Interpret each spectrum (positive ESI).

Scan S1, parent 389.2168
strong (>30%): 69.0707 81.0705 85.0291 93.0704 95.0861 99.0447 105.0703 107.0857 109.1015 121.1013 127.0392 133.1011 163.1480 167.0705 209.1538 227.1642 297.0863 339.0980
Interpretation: C19H33O8+; most likely C19H32O8 as [M+H]+. No structure assigned. CE 27.5.
Fragment ions: 69.0707 C5H9+ | 81.0705 C6H9+ | 85.0291 C4H5O2+ | 93.0704 C7H9+ | 95.0861 C7H11+ | 99.0447 C5H7O2+ | 105.0703 C8H9+ | 107.0857 C8H11+ | 109.1015 C8H13+ | 121.1013 C9H13+ | 127.0392 C6H7O3+ | 133.1011 C10H13+ | 163.1480 C12H19+ | 167.0705 C9H11O3+ | 209.1538 C13H21O2+ | 227.1642 C13H23O3+

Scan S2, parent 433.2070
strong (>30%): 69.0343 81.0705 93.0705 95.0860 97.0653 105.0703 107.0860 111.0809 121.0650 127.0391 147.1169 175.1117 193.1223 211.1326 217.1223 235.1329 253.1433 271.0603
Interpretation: C20H33O10+; most likely C20H32O10 as [M+H]+. No structure assigned. CE 27.5.
Fragment ions: 69.0343 C4H5O+ | 81.0705 C6H9+ | 93.0705 C7H9+ | 95.0860 C7H11+ | 97.0653 C6H9O+ | 105.0703 C8H9+ | 107.0860 C8H11+ | 111.0809 C7H11O+ | 121.0650 C8H9O+ | 127.0391 C6H7O3+ | 147.1169 C11H15+ | 175.1117 C12H15O+ | 193.1223 C12H17O2+ | 211.1326 C12H19O3+ | 217.1223 C14H17O2+ | 235.1329 C14H19O3+ | 253.1433 C14H21O4+

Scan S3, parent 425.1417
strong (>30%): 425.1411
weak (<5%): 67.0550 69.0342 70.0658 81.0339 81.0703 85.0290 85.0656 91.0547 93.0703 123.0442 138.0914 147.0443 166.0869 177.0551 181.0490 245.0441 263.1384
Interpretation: Fragments with one fitting formula: 166.0869 C9H12NO2+, 138.0914 C8H12NO+, 123.0442 C7H7O2+, 93.0703 C7H9+, 91.0547 C7H7+, 85.0290 C4H5O2+, 81.0703 C6H9+, 81.0339 C5H5O+. Commonly read as 91.0547 (benzyl or tropylium), though other structures fit. Formula: undetermined. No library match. CE 27.5.

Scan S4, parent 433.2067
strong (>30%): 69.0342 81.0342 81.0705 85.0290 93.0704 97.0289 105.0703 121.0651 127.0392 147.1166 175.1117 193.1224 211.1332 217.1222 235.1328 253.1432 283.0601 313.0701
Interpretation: C20H33O10+; most likely C20H32O10 as [M+H]+. No structure assigned. CE 27.5.
Fragment ions: 69.0342 C4H5O+ | 81.0342 C5H5O+ | 81.0705 C6H9+ | 85.0290 C4H5O2+ | 93.0704 C7H9+ | 97.0289 C5H5O2+ | 105.0703 C8H9+ | 121.0651 C8H9O+ | 127.0392 C6H7O3+ | 147.1166 C11H15+ | 175.1117 C12H15O+ | 193.1224 C12H17O2+ | 211.1332 C12H19O3+ | 217.1222 C14H17O2+ | 235.1328 C14H19O3+ | 253.1432 C14H21O4+

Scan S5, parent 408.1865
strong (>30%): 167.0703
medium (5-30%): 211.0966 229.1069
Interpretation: [M+NH4]+ of C17H26O10; a weak lead is COc1cc(CC(O)CO)cc(OC)c1OC1OC(CO)C(O)C(O)C1O or something close to it. CE 27.5.
Candidates for C17H26O10 [M+NH4]+, with the chance of each: COc1cc(CC(O)CO)cc(OC)c1OC1OC(CO)C(O)C(O)C1O 0.51 | Todatriol glucoside, COc1cc(CC(O)COC2OC(CO)C(O)C(O)C2O)cc(O)c1OC 0.10 | COc1cc(CC(O)COC2OC(CO)C(O)C(O)C2O)cc(OC)c1O 0.06 | other 0.33
Fragment ions: 167.0703 C9H11O3+ | 211.0966 C11H15O4+ | 229.1069 C11H17O5+

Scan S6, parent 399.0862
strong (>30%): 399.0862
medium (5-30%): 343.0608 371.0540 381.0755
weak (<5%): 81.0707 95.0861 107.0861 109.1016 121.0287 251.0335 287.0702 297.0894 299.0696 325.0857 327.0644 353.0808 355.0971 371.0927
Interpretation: Best ion formula, uncertain: C24H15O6+. CE 27.5.
Fragment ions: 121.0287 C7H5O2+ | 287.0702 C19H11O3+ | 299.0696 C20H11O3+ | 325.0857 C22H13O3+ | 343.0608 C21H11O5+ | 353.0808 C23H13O4+ | 355.0971 C23H15O4+ | 371.0927 C23H15O5+ | 381.0755 C24H13O5+ | 399.0862 precursor

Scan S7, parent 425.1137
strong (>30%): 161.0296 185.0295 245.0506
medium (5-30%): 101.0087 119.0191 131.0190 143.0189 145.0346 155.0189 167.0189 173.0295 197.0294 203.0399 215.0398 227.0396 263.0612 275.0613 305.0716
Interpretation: Neutral losses: C6H10O5 to 263.0612, C6H12O6 to 245.0506, C12H20O10 to 101.0087. Formula candidates: C20H22N2NaO5S+ 0.13. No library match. CE 27.5.

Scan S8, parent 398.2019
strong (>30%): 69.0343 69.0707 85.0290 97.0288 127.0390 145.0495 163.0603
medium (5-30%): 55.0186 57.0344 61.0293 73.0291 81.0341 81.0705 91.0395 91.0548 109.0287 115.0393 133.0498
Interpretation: [M+NH4]+ of C16H28O10; a weak lead is C=C(C)CCOC1OC(COC2OCC(O)C(O)C2O)C(O)C(O)C1O or something close to it. Likely class: Fatty Acyls. CE 27.5.
Fragment ions: 55.0186 C3H3O+ | 57.0344 C3H5O+ | 61.0293 C2H5O2+ | 69.0343 C4H5O+ | 69.0707 C5H9+ | 73.0291 C3H5O2+ | 81.0341 C5H5O+ | 81.0705 C6H9+ | 85.0290 C4H5O2+ | 91.0395 C3H7O3+ | 91.0548 C7H7+ | 97.0288 C5H5O2+ | 109.0287 C6H5O2+ | 115.0393 C5H7O3+ | 127.0390 C6H7O3+ | 133.0498 C5H9O4+ | 145.0495 C6H9O4+ | 163.0603 C6H11O5+

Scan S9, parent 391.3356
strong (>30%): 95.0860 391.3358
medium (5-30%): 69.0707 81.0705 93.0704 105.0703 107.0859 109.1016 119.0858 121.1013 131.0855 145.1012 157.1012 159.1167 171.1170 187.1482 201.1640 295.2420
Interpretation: Formula candidates: C29H43+ 0.85. Under C29H43+: main product ions: 295.2420 C22H31+, 201.1640 C15H21+, 187.1482 C14H19+, 171.1170 C13H15+, 159.1167 C12H15+, 157.1012 C12H13+, 145.1012 C11H13+, 131.0855 C10H11+, 121.1013 C9H13+, 119.0858 C9H11+, 109.1016 C8H13+, 107.0859 C8H11+, 105.0703 C8H9+, 95.0860 C7H11+, 93.0704 C7H9+, 81.0705 C6H9+, 69.0707 C5H9+. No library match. CE 27.5.

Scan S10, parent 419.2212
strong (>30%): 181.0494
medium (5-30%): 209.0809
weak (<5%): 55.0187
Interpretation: Formula candidates: C27H31O4+ 0.86. Under C27H31O4+: fragment formulas: 209.0809 C11H13O4+, 181.0494 C9H9O4+, 55.0187 C3H3O+. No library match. CE 27.5.

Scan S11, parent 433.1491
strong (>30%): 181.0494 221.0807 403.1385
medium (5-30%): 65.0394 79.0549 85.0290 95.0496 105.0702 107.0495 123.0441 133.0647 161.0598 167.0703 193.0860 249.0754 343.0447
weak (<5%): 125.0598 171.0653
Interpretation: C22H25O9+; most likely C22H24O9 as [M+H]+. No structure assigned. CE 27.5.
Candidates for C22H24O9 [M+H]+, with the chance of each: C=C(C(=O)c1cc(OC)c(O)c(OC)c1)C(CO)C(=O)c1cc(OC)c(O)c(OC)c1 0.18 | COc1cc(C2OC(=O)C3C(c4cc(OC)c(O)c(OC)c4)OCC23)cc(OC)c1O (in silico) 0.09 | other 0.73
Fragment ions: 65.0394 C5H5+ | 79.0549 C6H7+ | 85.0290 C4H5O2+ | 95.0496 C6H7O+ | 105.0702 C8H9+ | 107.0495 C7H7O+ | 123.0441 C7H7O2+ | 125.0598 C7H9O2+ | 133.0647 C9H9O+ | 161.0598 C10H9O2+ | 167.0703 C9H11O3+ | 171.0653 C8H11O4+ | 181.0494 C9H9O4+ | 193.0860 C11H13O3+ | 221.0807 C12H13O4+ | 249.0754 C13H13O5+ | 403.1385 C21H23O8+

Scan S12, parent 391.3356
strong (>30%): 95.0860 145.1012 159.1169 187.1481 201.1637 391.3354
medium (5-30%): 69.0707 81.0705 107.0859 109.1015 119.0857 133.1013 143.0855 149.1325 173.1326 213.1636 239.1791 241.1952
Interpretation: Best ion formula, uncertain: C29H43+. CE 27.5.
Fragment ions: 69.0707 C5H9+ | 81.0705 C6H9+ | 95.0860 C7H11+ | 107.0859 C8H11+ | 109.1015 C8H13+ | 119.0857 C9H11+ | 133.1013 C10H13+ | 143.0855 C11H11+ | 145.1012 C11H13+ | 149.1325 C11H17+ | 159.1169 C12H15+ | 173.1326 C13H17+ | 187.1481 C14H19+ | 201.1637 C15H21+ | 213.1636 C16H21+ | 239.1791 C18H23+ | 241.1952 C18H25+ | 391.3354 precursor

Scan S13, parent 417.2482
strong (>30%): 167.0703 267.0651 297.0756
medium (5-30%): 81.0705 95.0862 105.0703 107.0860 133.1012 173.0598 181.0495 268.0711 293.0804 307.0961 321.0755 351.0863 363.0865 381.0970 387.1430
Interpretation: Best ion formula, uncertain: C21H37O8+. The call may need more than this one scan. Much of the strong signal is not assigned to this ion. CE 27.5.

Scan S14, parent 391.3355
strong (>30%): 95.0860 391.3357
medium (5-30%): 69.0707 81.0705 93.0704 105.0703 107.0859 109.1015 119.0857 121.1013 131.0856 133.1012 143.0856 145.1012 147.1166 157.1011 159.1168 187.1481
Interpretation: Fragments with one fitting formula: 159.1168 C12H15+, 157.1011 C12H13+, 147.1166 C11H15+, 145.1012 C11H13+, 143.0856 C11H11+, 133.1012 C10H13+, 131.0856 C10H11+, 121.1013 C9H13+, 119.0857 C9H11+, 109.1015 C8H13+, 107.0859 C8H11+, 105.0703 C8H9+, 95.0860 C7H11+, 93.0704 C7H9+. Formula: undetermined. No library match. CE 27.5.

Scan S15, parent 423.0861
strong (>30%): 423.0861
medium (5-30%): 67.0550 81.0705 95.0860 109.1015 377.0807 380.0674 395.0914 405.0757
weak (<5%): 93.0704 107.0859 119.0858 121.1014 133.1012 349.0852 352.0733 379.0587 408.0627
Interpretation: Neutral losses: H2O to 405.0757, CO to 395.0914, CH2O2 to 377.0807, C2H2O3 to 349.0852. Fragments with one fitting formula: 133.1012 C10H13+, 121.1014 C9H13+, 119.0858 C9H11+, 109.1015 C8H13+, 107.0859 C8H11+, 95.0860 C7H11+, 93.0704 C7H9+. Formula: undetermined. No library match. CE 27.5.

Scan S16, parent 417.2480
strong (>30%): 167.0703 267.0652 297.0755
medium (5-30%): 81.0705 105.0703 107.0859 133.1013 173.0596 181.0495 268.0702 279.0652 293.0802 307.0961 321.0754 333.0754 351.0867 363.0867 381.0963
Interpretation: Best ion formula, uncertain: C21H37O8+. The call may need more than this one scan. Much of the strong signal is not assigned to this ion. CE 27.5.

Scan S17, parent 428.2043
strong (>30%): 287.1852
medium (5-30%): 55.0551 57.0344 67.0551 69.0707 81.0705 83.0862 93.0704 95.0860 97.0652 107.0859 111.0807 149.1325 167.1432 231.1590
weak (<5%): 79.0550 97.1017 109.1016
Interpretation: Neutral losses: C2H8NO4P to 287.1852. Fragments with one fitting formula: 167.1432 C11H19O+, 149.1325 C11H17+, 111.0807 C7H11O+, 107.0859 C8H11+, 97.0652 C6H9O+, 95.0860 C7H11+, 93.0704 C7H9+. Formula candidates: C17H35NO9P+ 0.42. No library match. CE 27.5.

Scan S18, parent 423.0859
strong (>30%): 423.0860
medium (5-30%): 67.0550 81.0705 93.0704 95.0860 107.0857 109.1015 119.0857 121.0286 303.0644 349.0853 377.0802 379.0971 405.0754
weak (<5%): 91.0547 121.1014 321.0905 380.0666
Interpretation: Neutral losses: H2O to 405.0754, CO2 to 379.0971, CH2O2 to 377.0802, C2H2O3 to 349.0853. Fragments with one fitting formula: 121.1014 C9H13+, 119.0857 C9H11+, 109.1015 C8H13+, 107.0857 C8H11+, 95.0860 C7H11+, 93.0704 C7H9+, 91.0547 C7H7+. Commonly read as 91.0547 (benzyl or tropylium), though other structures fit. Formula: undetermined. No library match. CE 27.5.

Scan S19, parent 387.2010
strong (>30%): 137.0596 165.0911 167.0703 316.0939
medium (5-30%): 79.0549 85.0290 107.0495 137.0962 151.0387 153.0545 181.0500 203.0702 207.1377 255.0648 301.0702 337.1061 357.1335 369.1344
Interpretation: Best ion formula, uncertain: C19H31O8+. CE 27.5.
Fragment ions: 79.0549 C6H7+ | 85.0290 C4H5O2+ | 107.0495 C7H7O+ | 137.0596 C8H9O2+ | 137.0962 C9H13O+ | 151.0387 C8H7O3+ | 153.0545 C8H9O3+ | 165.0911 C10H13O2+ | 167.0703 C9H11O3+ | 181.0500 C9H9O4+ | 203.0702 C12H11O3+ | 207.1377 C13H19O2+

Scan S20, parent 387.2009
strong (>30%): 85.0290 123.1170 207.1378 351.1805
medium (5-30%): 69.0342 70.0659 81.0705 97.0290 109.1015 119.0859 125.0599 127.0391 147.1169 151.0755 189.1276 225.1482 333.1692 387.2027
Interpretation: Neutral losses: 2 H2O to 351.1805, 3 H2O to 333.1692, C6H10O5 to 225.1482, C6H12O6 to 207.1378. Fragments with one fitting formula: 151.0755 C9H11O2+, 147.1169 C11H15+, 127.0391 C6H7O3+, 125.0599 C7H9O2+, 123.1170 C9H15+, 119.0859 C9H11+, 109.1015 C8H13+. Formula: undetermined. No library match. CE 27.5.

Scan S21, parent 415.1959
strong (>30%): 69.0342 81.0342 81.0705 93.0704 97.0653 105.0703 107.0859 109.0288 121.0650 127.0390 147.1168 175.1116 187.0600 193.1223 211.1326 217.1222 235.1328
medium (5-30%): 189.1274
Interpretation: C20H31O9+; most likely C20H30O9 as [M+H]+. No structure assigned. CE 27.5.
Fragment ions: 69.0342 C4H5O+ | 81.0342 C5H5O+ | 81.0705 C6H9+ | 93.0704 C7H9+ | 97.0653 C6H9O+ | 105.0703 C8H9+ | 107.0859 C8H11+ | 109.0288 C6H5O2+ | 121.0650 C8H9O+ | 127.0390 C6H7O3+ | 147.1168 C11H15+ | 175.1116 C12H15O+ | 187.0600 C8H11O5+ | 189.1274 C13H17O+ | 193.1223 C12H17O2+ | 211.1326 C12H19O3+ | 217.1222 C14H17O2+ | 235.1328 C14H19O3+

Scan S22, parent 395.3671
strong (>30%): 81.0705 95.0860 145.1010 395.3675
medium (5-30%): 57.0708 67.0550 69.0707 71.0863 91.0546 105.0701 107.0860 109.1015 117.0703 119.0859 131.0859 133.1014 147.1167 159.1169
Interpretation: C29H47+; most likely C29H50O2 as [M+H-2H2O]+. No structure assigned. CE 27.5.
Fragment ions: 57.0708 C4H9+ | 67.0550 C5H7+ | 69.0707 C5H9+ | 71.0863 C5H11+ | 81.0705 C6H9+ | 91.0546 C7H7+ | 95.0860 C7H11+ | 105.0701 C8H9+ | 107.0860 C8H11+ | 109.1015 C8H13+ | 117.0703 C9H9+ | 119.0859 C9H11+ | 131.0859 C10H11+ | 133.1014 C10H13+ | 145.1010 C11H13+ | 147.1167 C11H15+ | 159.1169 C12H15+ | 395.3675 precursor

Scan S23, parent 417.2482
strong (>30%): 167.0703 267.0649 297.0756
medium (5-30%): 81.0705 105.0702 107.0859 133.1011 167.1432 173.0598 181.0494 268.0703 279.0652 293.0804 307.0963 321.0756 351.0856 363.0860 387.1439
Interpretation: Best ion formula, uncertain: C21H37O8+. The call may need more than this one scan. CE 27.5.
Fragment ions: 81.0705 C6H9+ | 105.0702 C8H9+ | 107.0859 C8H11+ | 133.1011 C10H13+ | 167.0703 C9H11O3+ | 167.1432 C11H19O+ | 173.0598 C11H9O2+ | 181.0494 C9H9O4+

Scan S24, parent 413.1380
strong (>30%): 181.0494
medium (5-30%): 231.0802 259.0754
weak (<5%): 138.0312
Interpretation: Formula candidates: C26H21O5+ 0.90. Under C26H21O5+: main product ions: 259.0754 C18H11O2+, 231.0802 C17H11O+, 181.0494 C9H9O4+. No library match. CE 27.5.

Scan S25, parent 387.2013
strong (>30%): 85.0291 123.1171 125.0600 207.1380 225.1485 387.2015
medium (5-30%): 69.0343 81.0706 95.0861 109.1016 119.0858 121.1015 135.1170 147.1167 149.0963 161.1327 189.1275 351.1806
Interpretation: C19H31O8+; most likely C19H30O8 as [M+H]+. No structure assigned. CE 27.5.
Candidates for C19H30O8 [M+H]+, with the chance of each: CC(=O)C=C(O)C1=C(C)CC(OC2OC(CO)C(O)C(O)C2O)CC1(C)C 0.16 | CC(=O)C=CC12OC1(C)CC(OC1OC(CO)C(O)C(O)C1O)CC2(C)C 0.04 | other 0.80
Fragment ions: 69.0343 C4H5O+ | 81.0706 C6H9+ | 85.0291 C4H5O2+ | 95.0861 C7H11+ | 109.1016 C8H13+ | 119.0858 C9H11+ | 121.1015 C9H13+ | 123.1171 C9H15+ | 125.0600 C7H9O2+ | 135.1170 C10H15+ | 147.1167 C11H15+ | 149.0963 C10H13O+ | 161.1327 C12H17+ | 189.1275 C13H17O+ | 207.1380 C13H19O2+ | 225.1485 C13H21O3+ | 351.1806 C19H27O6+ | 387.2015 precursor

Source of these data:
Source given for the study: Carya illinoinensis
Instrument: Q Exactive
Dataset: Reference metabolome of Carya illinoinensis, several tissues, redundant spectra removed
